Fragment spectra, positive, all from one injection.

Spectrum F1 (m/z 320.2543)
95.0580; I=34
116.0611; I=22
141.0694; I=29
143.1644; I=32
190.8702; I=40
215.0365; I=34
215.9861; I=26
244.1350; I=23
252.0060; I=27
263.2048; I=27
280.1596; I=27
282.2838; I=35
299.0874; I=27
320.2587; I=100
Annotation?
Tentative composition C18H35NNaO2+. This ion alone may not settle the call. Some main peaks are unassigned, so the spectrum may be mixed. Eluted at 5.3 min.

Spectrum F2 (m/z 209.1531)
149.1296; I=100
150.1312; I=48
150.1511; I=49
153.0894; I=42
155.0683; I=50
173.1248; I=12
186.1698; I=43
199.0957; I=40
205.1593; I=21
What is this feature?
Tentative composition C13H21O2+. This scan alone may not settle the call. Some main peaks are unassigned, so the spectrum may be mixed. Eluted at 5.4 min.

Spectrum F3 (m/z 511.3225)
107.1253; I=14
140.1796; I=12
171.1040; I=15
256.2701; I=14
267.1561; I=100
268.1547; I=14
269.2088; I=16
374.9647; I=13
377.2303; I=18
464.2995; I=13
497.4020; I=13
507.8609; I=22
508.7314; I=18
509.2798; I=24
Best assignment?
Tentative composition C26H48NaO8+. This ion alone may not settle the call. Some main peaks are unassigned, so the spectrum may be mixed. Eluted at 5.9 min.

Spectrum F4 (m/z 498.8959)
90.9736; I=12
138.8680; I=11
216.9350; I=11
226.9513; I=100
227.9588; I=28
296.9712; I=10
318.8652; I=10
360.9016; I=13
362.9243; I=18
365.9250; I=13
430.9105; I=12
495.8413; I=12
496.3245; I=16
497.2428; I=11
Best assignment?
Reads as inorganic or metal-containing ion. Eluted at 8.9 min.

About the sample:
Species: Homo sapiens
MS platform: maXis
Preparation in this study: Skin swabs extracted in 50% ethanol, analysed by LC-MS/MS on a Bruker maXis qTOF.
This injection: time: day 1; material: facial skin swab
Data set: 3D molecular analysis of skin surface Time Course -man-Face. MS/MS Data
Accession: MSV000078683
